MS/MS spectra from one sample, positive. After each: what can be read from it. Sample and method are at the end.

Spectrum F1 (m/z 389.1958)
[[93.0699, 20] C7H9+|[107.0857, 21] C8H11+|[119.0856, 20] C9H11+|[145.1012, 18] C11H13+|[157.1014, 25] C12H13+|[171.1170, 22] C13H15+|[187.1116, 19] C13H15O+|[199.1121, 21] C14H15O+|[209.1331, 19] C16H17+|[211.1118, 20] C15H15O+|[213.1275, 22] C15H17O+|[223.1121, 18] C16H15O+|[269.1539, 24] C18H21O2+|[283.1694, 24] C19H23O2+|[297.1494, 22] C19H21O3+ loss of C3H8O3|[297.1849, 23] C20H25O2+ loss of C2H4O4|[307.1688, 21] C21H23O2+ loss of CH6O4|[311.1645, 32] C20H23O3+ loss of C2H6O3|[325.1431, 18] C20H21O4+ loss of C2H8O2|[325.1802, 50] C21H25O3+ loss of CH2O2 + H2O|[329.1387, 25] C19H21O5+ loss of C3H8O|[329.1758, 19] C20H25O4+ loss of C2H4O2|[343.1542, 30] C20H23O5+ loss of C2H6O|[343.1891, 31]|[353.1754, 28] C22H25O4+ loss of 2 H2O|[371.1419, 25]|[371.1869, 58]|[389.1977, 100] precursor]
Identity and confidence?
Likely formula C22H28O6 ([M+H]+, ion C22H29O6+). (p = 0.84). tR 7.2 min.
Chance of each structure for C22H28O6 [M+H]+: Quassin, COC1=CC(C)C2CC3OC(=O)CC4C(C)=C(OC)C(=O)C(C2(C)C1=O)C34C: 29% | COC1=CC(C)C2CC3OC(=O)C=C4C(C)C5OCOC5C(C43C)C2(C)C1=O: 11% | COC1=CC(C)C2CC3OC(=O)CC4C(C)=C(CO)C(=O)C(C2(C)C1=O)C34C: 3% | other: 57%

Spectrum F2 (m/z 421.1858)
[[95.0856, 18] C7H11+|[105.0699, 19] C8H9+|[107.0852, 22] C8H11+|[119.0856, 19] C9H11+|[147.0809, 17] C10H11O+|[157.1011, 22] C12H13+|[159.1170, 20] C12H15+|[161.0958, 19] C11H13O+|[171.1164, 19] C13H15+|[173.0958, 22] C12H13O+|[189.0907, 20] C12H13O2+|[229.1227, 18] C15H17O2+|[241.1228, 22] C16H17O2+|[251.1444, 18]|[255.1388, 17] C17H19O2+|[269.1545, 23] C18H21O2+|[297.1485, 19] C19H21O3+|[311.1648, 19] C20H23O3+|[329.1750, 22] C20H25O4+ loss of C2H4O4|[343.1543, 23] C20H23O5+ loss of C2H6O3|[357.1688, 29] C21H25O5+ loss of CH2O2 + H2O|[357.2080, 23]|[375.1781, 25]|[385.1631, 17]|[385.2049, 21]|[403.1680, 27]|[403.2146, 17]|[421.1834, 100] precursor]
What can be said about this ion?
Likely formula C22H28O8 ([M+H]+, ion C22H29O8+). (p = 0.86). tR 7.5 min.

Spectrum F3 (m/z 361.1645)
[[107.0854, 17] C8H11+|[119.0856, 19] C9H11+|[121.1011, 17] C9H13+|[145.1012, 20] C11H13+|[149.0961, 18] C10H13O+|[157.1016, 18] C12H13+|[161.0963, 15] C11H13O+|[169.1006, 17] C13H13+|[171.1174, 24] C13H15+|[183.1164, 17] C14H15+|[185.1322, 16] C14H17+|[195.1171, 17] C15H15+|[227.1431, 16] C16H19O+|[241.1227, 20] C16H17O2+|[255.1377, 25] C17H19O2+|[269.1540, 25] C18H21O2+ loss of C2H4O4|[283.1354, 22]|[283.1644, 20]|[297.1492, 31] C19H21O3+ loss of CH2O2 + H2O|[297.1848, 30]|[301.1439, 26] C18H21O4+ loss of C2H4O2|[301.1794, 17]|[315.1590, 39] C19H23O4+ loss of CH2O2|[315.1957, 19]|[325.1800, 22]|[343.1534, 44] C20H23O5+ loss of H2O|[343.1905, 38]|[361.1634, 100] precursor]
What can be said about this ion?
Likely formula C20H24O6 ([M+H]+, ion C20H25O6+). (p = 0.86). tR 7.8 min.

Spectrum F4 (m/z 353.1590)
[[119.0855, 7] C9H11+|[123.0805, 7] C8H11O+|[133.1010, 7] C10H13+|[145.1012, 7] C11H13+|[152.0446, 10]|[159.1170, 9] C12H15+|[173.0961, 9] C12H13O+|[173.1327, 8] C13H17+|[187.1118, 9] C13H15O+|[191.1069, 7] C12H15O2+|[201.1275, 7] C14H17O+|[215.1067, 9] C14H15O2+|[229.1224, 12] C15H17O2+|[233.1171, 7] C14H17O3+|[247.1314, 8]|[257.1182, 7] C16H17O3+ loss of C2H8O4|[271.1354, 7]|[271.1675, 8]|[275.1275, 11] C16H19O4+ loss of C2H6O3|[289.1440, 14] C17H21O4+ loss of CH2O2 + H2O|[289.1798, 9]|[293.1382, 9] C16H21O5+ loss of C2H4O2|[307.1535, 10] C17H23O5+ loss of CH2O2|[317.1378, 8] C18H21O5+ loss of 2 H2O|[317.1750, 9]|[335.1485, 14] C18H23O6+ loss of H2O|[335.1860, 11]|[353.1576, 100] precursor]
Identity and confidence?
Likely formula C18H24O7 ([M+H]+, ion C18H25O7+). (p = 0.87). tR 6.9 min.

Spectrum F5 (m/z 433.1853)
[[107.0856, 13] C8H11+|[109.0650, 16] C7H9O+|[119.0856, 21] C9H11+|[121.1010, 17] C9H13+|[133.1010, 16] C10H13+|[157.1013, 14] C12H13+|[159.1163, 15] C12H15+|[173.0963, 17] C12H13O+|[195.1173, 13] C15H15+|[199.1118, 14] C14H15O+|[253.1217, 18] C17H17O2+|[267.1379, 14] C18H19O2+|[281.1541, 14] C19H21O2+|[309.1494, 19] C20H21O3+|[323.1642, 13] C21H23O3+|[327.1600, 14] C20H23O4+|[341.1757, 14] C21H25O4+ loss of C2H4O4|[351.1587, 14] C22H23O4+ loss of CH6O4|[351.1968, 13]|[355.1542, 14] C21H23O5+ loss of C2H6O3|[369.1684, 22]|[369.2092, 16]|[387.1795, 21] C22H27O6+ loss of CH2O2|[397.1628, 14]|[397.2021, 14]|[415.1678, 30]|[415.2168, 16]|[433.1870, 100] precursor]
Best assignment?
Ion formula probably C23H29O8+. (p = 0.84). tR 6.9 min.

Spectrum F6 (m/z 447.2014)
[[83.0494, 50] C5H7O+|[93.0699, 46] C7H9+|[95.0857, 49] C7H11+|[105.0699, 51] C8H9+|[107.0856, 75] C8H11+|[109.0649, 52] C7H9O+|[119.0858, 56] C9H11+|[121.0651, 45] C8H9O+|[121.1011, 60] C9H13+|[123.0806, 49] C8H11O+|[133.1015, 51] C10H13+|[147.0809, 63] C10H11O+|[157.1010, 61] C12H13+|[159.1171, 46] C12H15+|[171.1169, 48] C13H15+|[173.0960, 56] C12H13O+|[199.1124, 51] C14H15O+|[281.1535, 48] C19H21O2+|[295.1687, 48] C20H23O2+|[323.1641, 49] C21H23O3+|[341.1747, 47] C21H25O4+|[355.1916, 45] C22H27O4+ loss of C2H4O4|[369.1710, 48]|[383.1862, 72] C23H27O5+ loss of CH2O2 + H2O|[401.1973, 54] C23H29O6+ loss of CH2O2|[411.1714, 61]|[411.2196, 45]|[429.1878, 100]]
Which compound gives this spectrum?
Likely formula C24H30O8 ([M+H]+, ion C24H31O8+). (p = 0.83). tR 6.9 min.

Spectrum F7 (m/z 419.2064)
[[93.0701, 35] C7H9+|[109.0650, 36] C7H9O+|[119.0856, 37] C9H11+|[133.1012, 45] C10H13+|[145.1011, 36] C11H13+|[147.0799, 39] C10H11O+|[161.0966, 37] C11H13O+|[171.1170, 38] C13H15+|[173.0966, 38] C12H13O+|[183.1171, 35] C14H15+|[184.1695, 48]|[281.1532, 39] C19H21O2+|[295.1334, 34]|[295.1694, 57] C20H23O2+|[299.1646, 36] C19H23O3+|[309.1483, 43] C20H21O3+|[313.1804, 39] C20H25O3+|[323.1660, 47]|[327.1591, 36] C20H23O4+ loss of C3H8O3|[337.1796, 58] C22H25O3+ loss of CH6O4|[341.1421, 39]|[341.1710, 41]|[355.1516, 45]|[355.1925, 55]|[383.1853, 51] C23H27O5+ loss of 2 H2O|[401.1510, 53]|[401.2029, 64]|[419.2097, 100] precursor]
Annotation?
Ion formula C23H31O7+; adduct and structure open. (p = 1.00). tR 7.0 min.

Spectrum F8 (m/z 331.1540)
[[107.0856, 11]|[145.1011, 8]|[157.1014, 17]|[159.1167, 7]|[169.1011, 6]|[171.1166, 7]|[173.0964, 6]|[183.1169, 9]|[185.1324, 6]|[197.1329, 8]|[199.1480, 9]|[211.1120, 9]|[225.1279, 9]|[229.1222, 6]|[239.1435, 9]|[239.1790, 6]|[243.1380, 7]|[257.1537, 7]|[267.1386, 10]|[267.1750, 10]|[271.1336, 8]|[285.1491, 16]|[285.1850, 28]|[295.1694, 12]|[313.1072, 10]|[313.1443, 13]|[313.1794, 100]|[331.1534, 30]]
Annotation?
Ion formula C19H23O5+; adduct and structure open. tR 7.2 min.

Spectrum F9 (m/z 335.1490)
[[119.0855, 32] C9H11+|[145.1013, 32] C11H13+|[157.1014, 36] C12H13+|[159.1169, 34] C12H15+|[171.1166, 39] C13H15+|[173.1325, 51] C13H17+|[183.1169, 30] C14H15+|[187.1119, 39] C13H15O+|[197.1325, 33] C15H17+|[201.1274, 36] C14H17O+|[211.1120, 33] C15H15O+|[215.1068, 38] C14H15O2+|[215.1424, 32] C15H19O+|[229.1227, 45] C15H17O2+|[229.1583, 36] C16H21O+|[243.1383, 63] C16H19O2+ loss of C2H4O4|[257.1171, 36] C16H17O3+ loss of C2H6O3|[257.1535, 33] C17H21O2+ loss of CH2O4|[271.1334, 59] C17H19O3+ loss of CH2O2 + H2O|[271.1695, 71]|[275.1279, 31] C16H19O4+ loss of C2H4O2|[289.1437, 60] C17H21O4+ loss of CH2O2|[289.1798, 53]|[299.1284, 31] C18H19O4+ loss of 2 H2O|[299.1647, 55]|[317.1383, 75] C18H21O5+ loss of H2O|[317.1749, 98]|[335.1483, 100] precursor]
Best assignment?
Likely formula C18H22O6 ([M+H]+, ion C18H23O6+). (p = 0.74). tR 6.9 min.

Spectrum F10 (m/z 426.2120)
[[119.0855, 18] C9H11+|[175.1121, 17] C12H15O+|[243.1388, 26] C16H19O2+|[253.1228, 18]|[257.1534, 19] C17H21O2+|[271.1340, 16]|[285.1485, 38] C18H21O3+|[299.1282, 18] C18H19O4+|[299.1637, 21] C19H23O3+|[303.1589, 29] C18H23O4+|[313.1436, 35] C19H21O4+|[317.1747, 25] C19H25O4+|[327.1599, 35] C20H23O4+ loss of CH9NO4|[331.1543, 37] C19H23O5+ loss of C2H9NO3|[341.1376, 17] C20H21O5+ loss of CH11NO3|[345.1701, 51] C20H25O5+ loss of CH7NO3|[345.2078, 18]|[349.1649, 26] C19H25O6+ loss of C2H7NO2|[355.1544, 17] C21H23O5+ loss of H9NO3|[359.1493, 37] C20H23O6+ loss of CH9NO2|[363.1810, 54] C20H27O6+ loss of CH5NO2|[373.1629, 49]|[373.2029, 28]|[377.1597, 35] C20H25O7+ loss of CH7NO|[385.1629, 19]|[391.1740, 100]|[391.2131, 16]|[409.1873, 49]]
Annotation?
Likely formula C21H28O8 ([M+NH4]+, ion C21H32NO8+). (p = 0.97). tR 7.1 min.

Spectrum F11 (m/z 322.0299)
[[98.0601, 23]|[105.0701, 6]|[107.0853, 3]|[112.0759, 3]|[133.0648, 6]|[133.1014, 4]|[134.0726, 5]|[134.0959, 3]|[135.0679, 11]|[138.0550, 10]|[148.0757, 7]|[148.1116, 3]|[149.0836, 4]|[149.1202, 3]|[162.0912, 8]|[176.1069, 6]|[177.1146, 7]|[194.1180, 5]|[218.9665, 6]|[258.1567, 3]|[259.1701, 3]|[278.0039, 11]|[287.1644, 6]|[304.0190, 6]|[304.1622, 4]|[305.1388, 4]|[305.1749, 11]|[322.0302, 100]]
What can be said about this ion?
Losses from the precursor: H2O to 304.0190. Small ions: 112.0759 C6H10NO+, 107.0853 C8H11+, 105.0701 C8H9+, 98.0601 C5H8NO+. Formula: undetermined. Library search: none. tR 7.6 min.

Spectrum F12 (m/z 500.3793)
[[99.0804, 4] C6H11O+|[115.0757, 8] C6H11O2+|[117.0910, 100] C6H13O2+|[123.0805, 4] C8H11O+|[175.1330, 34] C9H19O3+|[233.1752, 15] C12H25O4+|[483.3536, 7] C24H51O9+ loss of NH3]
Best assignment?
Likely PPG (8), CC(O)COC(C)COC(C)COC(C)COC(C)COC(C)COC(C)COC(C)CO (C24H50O9, [M+NH4]+). Class: Organooxygen compounds. (p = 0.74). tR 7.8 min.
Chance of each structure for C24H50O9 [M+NH4]+: PPG (8), CC(O)COC(C)COC(C)COC(C)COC(C)COC(C)COC(C)COC(C)CO: 74% | OCCCOCCCOCCCOCCCOCCCOCCCOCCCOCCCO: 5% | CC(O)COC(C)COC(C)COC(C)COCC(C)OCC(C)OCC(C)OCC(C)O: 4% | other: 17%

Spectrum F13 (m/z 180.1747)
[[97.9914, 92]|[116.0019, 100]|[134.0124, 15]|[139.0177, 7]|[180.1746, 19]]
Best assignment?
Ion formula C12H22N+; adduct and structure open. A better scan would help confirm this. Some main peaks are unassigned, so the spectrum may be mixed. tR 7.4 min.

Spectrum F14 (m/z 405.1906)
[[93.0701, 14] C7H9+|[95.0855, 14] C7H11+|[107.0857, 17] C8H11+|[121.1010, 17] C9H13+|[157.1012, 20] C12H13+|[159.1166, 15] C12H15+|[161.0963, 14] C11H13O+|[171.1171, 14] C13H15+|[183.1170, 14] C14H15+|[187.1125, 17] C13H15O+|[189.0908, 14] C12H13O2+|[199.1115, 16] C14H15O+|[211.1119, 15] C15H15O+|[267.1384, 15] C18H19O2+|[281.1537, 15] C19H21O2+|[295.1694, 15] C20H23O2+|[299.1642, 17] C19H23O3+|[309.1492, 15] C20H21O3+ loss of C2H8O4|[313.1793, 18] C20H25O3+ loss of C2H4O4|[323.1643, 15] C21H23O3+ loss of CH6O4|[327.1590, 22] C20H23O4+ loss of C2H6O3|[341.1749, 36] C21H25O4+ loss of CH2O2 + H2O|[345.1698, 16] C20H25O5+ loss of C2H4O2|[359.1845, 16] C21H27O5+ loss of CH2O2|[369.1646, 17]|[369.2114, 17]|[387.1778, 44]|[405.1926, 100] precursor]
Which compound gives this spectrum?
Likely formula C22H28O7 ([M+H]+, ion C22H29O7+). (p = 0.85). tR 7.7 min.

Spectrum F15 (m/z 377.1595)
[[107.0855, 21] C8H11+|[145.1015, 22] C11H13+|[157.1013, 28] C12H13+|[171.1168, 24] C13H15+|[173.0965, 20] C12H13O+|[187.1121, 19] C13H15O+|[197.1327, 20] C15H17+|[225.1277, 20] C16H17O+|[229.1223, 27] C15H17O2+|[239.1435, 26] C17H19O+|[243.1379, 22] C16H19O2+|[253.1578, 22] C18H21O+|[267.1385, 22] C18H19O2+|[271.1674, 20]|[281.1532, 21] C19H21O2+ loss of CH4O5|[285.1490, 23] C18H21O3+ loss of C2H4O4|[295.1693, 21]|[299.1275, 20] C18H19O4+ loss of C2H6O3|[299.1638, 27] C19H23O3+ loss of CH2O4|[313.1432, 28] C19H21O4+ loss of CH2O2 + H2O|[313.1804, 37]|[317.1753, 23]|[331.1570, 27]|[331.1872, 26]|[341.1748, 36]|[359.1485, 36] C20H23O6+ loss of H2O|[359.1863, 52]|[377.1582, 100] precursor]
Best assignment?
Ion formula C20H25O7+; adduct and structure open. (p = 1.00). tR 7.3 min.

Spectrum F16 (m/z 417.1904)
[[81.0700, 12] C6H9+|[83.0494, 15] C5H7O+|[93.0700, 13] C7H9+|[105.0700, 12] C8H9+|[109.0650, 17] C7H9O+|[119.0858, 12] C9H11+|[121.1011, 12] C9H13+|[133.1011, 15] C10H13+|[145.1012, 12] C11H13+|[157.1015, 14] C12H13+|[173.0964, 13] C12H13O+|[209.0966, 11] C15H13O+|[211.1117, 12] C15H15O+|[223.1484, 13] C17H19+|[293.1532, 12] C20H21O2+|[307.1689, 12] C21H23O2+|[311.1645, 12] C20H23O3+|[325.1797, 12] C21H25O3+ loss of C2H4O4|[339.1591, 18] C21H23O4+ loss of C2H6O3|[353.1740, 12] C22H25O4+ loss of CH2O2 + H2O|[353.2119, 12]|[357.1707, 11] C21H25O5+ loss of C2H4O2|[371.1873, 14]|[381.1687, 12] C23H25O5+ loss of 2 H2O|[381.2062, 12]|[399.1760, 31]|[399.2188, 15]|[417.1932, 100] precursor]
What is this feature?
Likely formula C23H28O7 ([M+H]+, ion C23H29O7+). (p = 0.71). tR 7.6 min.

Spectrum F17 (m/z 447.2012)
[[81.0702, 14] C6H9+|[107.0857, 17] C8H11+|[109.0648, 15] C7H9O+|[109.1014, 13] C8H13+|[119.0857, 15] C9H11+|[121.1012, 17] C9H13+|[123.0804, 14] C8H11O+|[133.1007, 19] C10H13+|[135.0806, 17] C9H11O+|[145.1014, 15] C11H13+|[149.0964, 12] C10H13O+|[159.1171, 16] C12H15+|[171.1165, 13] C13H15+|[185.0962, 12] C13H13O+|[187.1118, 16] C13H15O+|[199.1117, 13] C14H15O+|[309.1857, 12] C21H25O2+|[341.1743, 15] C21H25O4+|[365.1725, 12]|[369.1695, 12] C22H25O5+ loss of C2H6O3|[383.1845, 18] C23H27O5+ loss of CH2O2 + H2O|[383.2223, 17]|[401.1965, 14] C23H29O6+ loss of CH2O2|[411.1778, 14]|[411.2170, 16]|[429.1836, 21]|[429.2326, 15]|[447.2014, 100] precursor]
Which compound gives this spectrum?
Ion formula C24H31O8+; adduct and structure open. (p = 0.93). tR 7.5 min.

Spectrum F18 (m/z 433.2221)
[[93.0700, 56] C7H9+|[95.0856, 74] C7H11+|[107.0856, 74] C8H11+|[109.1014, 57] C8H13+|[119.0855, 62] C9H11+|[121.1013, 53] C9H13+|[133.1014, 63] C10H13+|[135.0803, 54] C9H11O+|[143.0859, 63] C11H11+|[145.1013, 51] C11H13+|[149.0963, 64] C10H13O+|[157.1015, 65] C12H13+|[171.1166, 54] C13H15+|[177.0911, 52] C11H13O2+|[183.1170, 53] C14H15+|[185.1323, 52] C14H17+|[197.1327, 63] C15H17+|[201.1279, 53] C14H17O+|[225.1280, 52] C16H17O+|[267.1388, 59] C18H19O2+|[281.1532, 56] C19H21O2+|[309.1486, 60]|[351.1956, 58] C23H27O3+ loss of CH6O4|[355.1913, 71] C22H27O4+ loss of C2H6O3|[369.2077, 100]|[397.2011, 56] C24H29O5+ loss of 2 H2O|[415.1708, 55]|[415.2188, 97]]
What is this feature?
Ion formula probably C24H33O7+. (p = 0.83). tR 7.8 min.

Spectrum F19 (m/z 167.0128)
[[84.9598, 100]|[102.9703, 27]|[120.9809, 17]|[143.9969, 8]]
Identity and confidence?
Reads as inorganic or metal-containing ion. (p = 0.80). tR 7.5 min.

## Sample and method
Source given for the study: environmental samples
MS platform: Q Exactive
This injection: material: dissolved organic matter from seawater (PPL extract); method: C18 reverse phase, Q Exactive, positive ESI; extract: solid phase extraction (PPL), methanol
Study: Lab ETNP 2017 and 2018
Repository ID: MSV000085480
